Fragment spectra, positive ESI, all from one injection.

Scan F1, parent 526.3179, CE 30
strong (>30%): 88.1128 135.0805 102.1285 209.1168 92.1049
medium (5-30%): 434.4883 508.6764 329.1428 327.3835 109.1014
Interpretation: Low-mass fragments fit 109.1014 C8H13+, 102.1285 C6H16N+, 88.1128 C5H14N+. The spectrum may be mixed. Observed at 4.7 min.

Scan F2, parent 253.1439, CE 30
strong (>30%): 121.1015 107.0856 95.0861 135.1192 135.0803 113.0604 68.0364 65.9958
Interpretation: Ion formula probably C14H21O4+. This scan alone may not settle the call. The spectrum may be mixed. Observed at 4.7 min.
Fragment ions: 95.0861: C7H11+; 107.0856: C8H11+; 113.0604: C6H9O2+; 121.1015: C9H13+; 135.0803: C9H11O+
Structure candidates, most likely first: COC(=O)CC(C=O)CC1=CCCC(C)(C)C1=O as [M+H]+ 7%; CC(=O)OCC=C(C)C1OC(=O)C(C)(C)C(O)C1C as [M+H-H2O]+ 4%; something else 89%

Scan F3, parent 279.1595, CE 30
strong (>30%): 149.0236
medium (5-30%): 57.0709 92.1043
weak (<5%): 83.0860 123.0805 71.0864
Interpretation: [M+H]+ of C16H22O4; a weak lead is Dibutyl phthalate, CCCCOC(=O)c1ccccc1C(=O)OCCCC or something close to it. Observed at 4.7 min.
Fragment ions: 57.0709: C4H9+; 149.0236: C8H5O3+
Structure candidates for C16H22O4 [M+H]+, most likely first: Dibutyl phthalate, CCCCOC(=O)c1ccccc1C(=O)OCCCC 54%; Diisobutyl phthalate, CC(C)COC(=O)c1ccccc1C(=O)OCC(C)C 11%; something else 35%

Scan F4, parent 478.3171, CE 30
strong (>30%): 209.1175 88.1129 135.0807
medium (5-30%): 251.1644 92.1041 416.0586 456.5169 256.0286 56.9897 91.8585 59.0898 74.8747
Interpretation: Ion formula probably C27H44NO6+. Observed at 4.7 min.
Fragment ions: 135.0807: C9H11O+; 209.1175: C12H17O3+; 251.1644: C15H23O3+

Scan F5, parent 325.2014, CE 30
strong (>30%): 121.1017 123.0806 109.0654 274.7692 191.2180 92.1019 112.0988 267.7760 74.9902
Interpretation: Ion formula probably C18H29O5+. This scan alone may not settle the call. Much of the strong signal is not assigned to this ion. The spectrum may be mixed. Observed at 4.7 min.

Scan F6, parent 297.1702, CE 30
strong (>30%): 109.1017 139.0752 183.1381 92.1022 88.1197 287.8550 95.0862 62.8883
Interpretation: Ion formula probably C16H25O5+. Another ion of the same compound would help confirm this. The spectrum may be mixed. Observed at 4.7 min.
Fragment ions: 95.0862: C7H11+; 109.1017: C8H13+; 139.0752: C8H11O2+; 183.1381: C11H19O2+

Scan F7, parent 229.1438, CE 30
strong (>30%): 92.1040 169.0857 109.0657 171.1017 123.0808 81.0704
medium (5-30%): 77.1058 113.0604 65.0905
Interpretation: Ion formula C12H21O4+; adduct and structure open. This scan alone may not settle the call. The spectrum may be mixed. Observed at 4.7 min.

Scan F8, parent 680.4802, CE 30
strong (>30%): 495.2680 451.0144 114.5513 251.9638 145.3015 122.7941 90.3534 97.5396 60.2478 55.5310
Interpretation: Ion formula C42H67NO4P+; adduct and structure open. Another ion of the same compound would help confirm this. Much of the strong signal is not assigned to this ion. Observed at 4.7 min.

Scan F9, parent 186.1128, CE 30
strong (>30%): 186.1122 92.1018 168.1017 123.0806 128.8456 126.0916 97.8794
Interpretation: Ion C9H16NO3+, likely [M+H]+ of C9H15NO3; structure open. Observed at 4.7 min.

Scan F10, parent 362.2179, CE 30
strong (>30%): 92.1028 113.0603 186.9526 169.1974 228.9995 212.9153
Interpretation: Ion formula probably C17H32NO7+. This scan alone may not settle the call. Much of the strong signal is not assigned to this ion. The spectrum may be mixed. Observed at 4.8 min.

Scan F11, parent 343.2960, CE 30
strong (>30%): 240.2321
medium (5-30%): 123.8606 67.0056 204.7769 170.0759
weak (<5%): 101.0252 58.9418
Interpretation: Ion formula probably C19H39N2O3+. Observed at 4.8 min.

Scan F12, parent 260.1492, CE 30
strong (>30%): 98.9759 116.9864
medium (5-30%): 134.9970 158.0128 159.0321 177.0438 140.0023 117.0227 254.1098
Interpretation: Ion formula probably C12H22NO5+. This scan alone may not settle the call. Much of the strong signal is not assigned to this ion. Observed at 4.8 min.

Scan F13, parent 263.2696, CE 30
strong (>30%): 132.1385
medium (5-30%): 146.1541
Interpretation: Ion formula probably C14H35N2O2+. This scan alone may not settle the call. Observed at 4.8 min.
Fragment ions: 132.1385: C7H18NO+; 146.1541: C8H20NO+

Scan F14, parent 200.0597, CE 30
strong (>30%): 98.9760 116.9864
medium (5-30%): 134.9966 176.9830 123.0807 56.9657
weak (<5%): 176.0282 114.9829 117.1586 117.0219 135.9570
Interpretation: Probably not a sample metabolite as such: calcium adduct ion, CaC7H14NO3+. Observed at 4.8 min.

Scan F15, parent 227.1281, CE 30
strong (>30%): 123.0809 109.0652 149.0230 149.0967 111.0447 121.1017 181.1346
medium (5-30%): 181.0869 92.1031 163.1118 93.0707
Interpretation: Ion formula probably C12H19O4+. The spectrum may be mixed. Observed at 4.8 min.
Fragment ions: 93.0707: C7H9+; 109.0652: C7H9O+; 111.0447: C6H7O2+; 121.1017: C9H13+; 123.0809: C8H11O+; 149.0967: C10H13O+ (C2H6O3 lost); 163.1118: C11H15O+ (CH2O2 + H2O lost); 181.0869: C10H13O3+ (C2H6O lost)
Structure candidates for C12H18O4 [M+H]+, most likely first: COC(=O)C1(CCC(C)=O)CCC(C)C1=O 11%; CC(=O)C1=C(O)CC(C)(O)C(C(C)=O)C1C 6%; 5-[5-(3-oxobutyl)oxolan-2-yl]oxolan-2-one, CC(=O)CCC1CCC(C2CCC(=O)O2)O1 3%; something else 80%

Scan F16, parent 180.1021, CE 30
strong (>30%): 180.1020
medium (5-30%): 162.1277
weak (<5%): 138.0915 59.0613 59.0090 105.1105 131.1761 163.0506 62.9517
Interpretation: Ion formula C10H14NO2+; adduct and structure open. Observed at 4.8 min.

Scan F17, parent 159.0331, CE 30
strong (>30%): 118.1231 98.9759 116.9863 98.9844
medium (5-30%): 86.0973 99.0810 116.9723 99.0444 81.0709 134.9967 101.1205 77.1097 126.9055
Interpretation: Neutral losses: C3H6 to 116.9863. The spectrum may be mixed. Observed at 4.8 min.

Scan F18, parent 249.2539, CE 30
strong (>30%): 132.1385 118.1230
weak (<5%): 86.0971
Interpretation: Low-mass fragments fit 132.1385 C7H18NO+, 118.1230 C6H16NO+. Observed at 4.8 min.

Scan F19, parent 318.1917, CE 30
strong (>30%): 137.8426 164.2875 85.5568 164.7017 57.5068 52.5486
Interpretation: Ion formula probably C15H28NO6+. This scan alone may not settle the call. Much of the strong signal is not assigned to this ion. Observed at 4.8 min.

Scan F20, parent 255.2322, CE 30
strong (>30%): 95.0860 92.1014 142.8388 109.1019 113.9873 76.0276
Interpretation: Ion formula probably C16H31O2+. Much of the strong signal is not assigned to this ion. The spectrum may be mixed. Observed at 4.8 min.

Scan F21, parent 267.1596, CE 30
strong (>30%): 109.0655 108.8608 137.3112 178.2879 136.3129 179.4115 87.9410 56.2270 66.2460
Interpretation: Ion formula probably C15H23O4+. Much of the strong signal is not assigned to this ion. The spectrum may be mixed. Observed at 4.8 min.

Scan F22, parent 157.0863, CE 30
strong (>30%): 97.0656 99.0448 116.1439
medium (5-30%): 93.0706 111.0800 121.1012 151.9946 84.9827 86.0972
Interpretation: Neutral losses: C2H4O2 to 97.0656. Low-mass fragments fit 99.0448 C5H7O2+, 97.0656 C6H9O+, 93.0706 C7H9+. The spectrum may be mixed. Observed at 4.8 min.

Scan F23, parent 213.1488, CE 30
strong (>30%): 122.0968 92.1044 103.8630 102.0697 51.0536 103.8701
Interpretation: Ion formula probably C12H21O3+. This scan alone may not settle the call. Much of the strong signal is not assigned to this ion. The spectrum may be mixed. Observed at 4.8 min.

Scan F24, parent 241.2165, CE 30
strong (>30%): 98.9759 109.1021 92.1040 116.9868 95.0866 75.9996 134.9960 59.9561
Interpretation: Ion formula C15H29O2+; adduct and structure open. This scan alone may not settle the call. Much of the strong signal is not assigned to this ion. The spectrum may be mixed. Observed at 4.8 min.

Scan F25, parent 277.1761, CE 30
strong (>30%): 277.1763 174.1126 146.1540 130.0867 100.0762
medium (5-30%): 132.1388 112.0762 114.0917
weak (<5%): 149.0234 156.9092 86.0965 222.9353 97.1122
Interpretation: Ion C12H25N2O5+, likely [M+H]+ of C12H24N2O5; structure open. Observed at 4.8 min.
Fragment ions: 86.0965: C5H12N+; 100.0762: C5H10NO+; 112.0762: C6H10NO+; 114.0917: C6H12NO+; 130.0867: C6H12NO2+; 132.1388: C7H18NO+; 146.1540: C8H20NO+; 149.0234: C8H5O3+; 174.1126: C8H16NO3+; 277.1763: precursor

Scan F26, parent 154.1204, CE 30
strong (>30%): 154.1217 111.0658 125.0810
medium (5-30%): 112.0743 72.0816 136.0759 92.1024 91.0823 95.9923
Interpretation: Ion formula probably C7H17NNaO+. This scan alone may not settle the call. Observed at 4.9 min.
Fragment ions: 72.0816: C4H10N+ (C3H7NaO lost); 112.0743: C4H11NNaO+ (C3H6 lost); 154.1217: precursor
Structure candidates for C7H17NO [M+Na]+, most likely first: N,N-diethylpropan-2-amine oxide, CC[N+]([O-])(CC)C(C)C 18%; N,N-diethylpropan-1-amine oxide, CCC[N+]([O-])(CC)CC (in silico) 5%; something else 77%

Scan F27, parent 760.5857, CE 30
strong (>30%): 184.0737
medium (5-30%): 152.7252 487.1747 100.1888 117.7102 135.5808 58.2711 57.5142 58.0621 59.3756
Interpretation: Ion C42H83NO8P+, likely [M+H]+ of C42H82NO8P; structure open. Much of the strong signal is not assigned to this ion. Observed at 4.9 min.

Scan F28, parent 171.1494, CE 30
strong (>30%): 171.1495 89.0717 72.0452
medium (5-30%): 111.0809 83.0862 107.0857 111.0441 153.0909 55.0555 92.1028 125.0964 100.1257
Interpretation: Tentatively 3-Cyclohexyl-1,1-dimethylurea, CN(C)C(=O)NC1CCCCC1 (C9H18N2O, [M+H]+). The spectrum may be mixed. Observed at 4.9 min.
Fragment ions: 55.0555: C4H7+; 72.0452: C3H6NO+ (C6H13N lost); 83.0862: C6H11+ (C3H8N2O lost); 89.0717: C3H9N2O+ (C6H10 lost); 107.0857: C8H11+ (CH8N2O lost); 111.0809: C7H11O+ (C2H8N2 lost); 125.0964: C8H13O+ (CH6N2 lost); 171.1495: precursor
Structure candidates for C9H18N2O [M+H]+, most likely first: 3-Cyclohexyl-1,1-dimethylurea, CN(C)C(=O)NC1CCCCC1 63%; something else 37%

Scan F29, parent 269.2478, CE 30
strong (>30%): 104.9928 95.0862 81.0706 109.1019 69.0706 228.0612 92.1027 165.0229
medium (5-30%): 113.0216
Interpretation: Ion formula probably C17H33O2+. Much of the strong signal is not assigned to this ion. The spectrum may be mixed. Observed at 4.9 min.

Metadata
Sample origin: Homo sapiens
Mass spectrometer: Thermo Q Exactive Orbitrap
Strain: A375
Material: melanoma cells
Extract: methanol
Method: positive ion mode, C18 reversed phase
This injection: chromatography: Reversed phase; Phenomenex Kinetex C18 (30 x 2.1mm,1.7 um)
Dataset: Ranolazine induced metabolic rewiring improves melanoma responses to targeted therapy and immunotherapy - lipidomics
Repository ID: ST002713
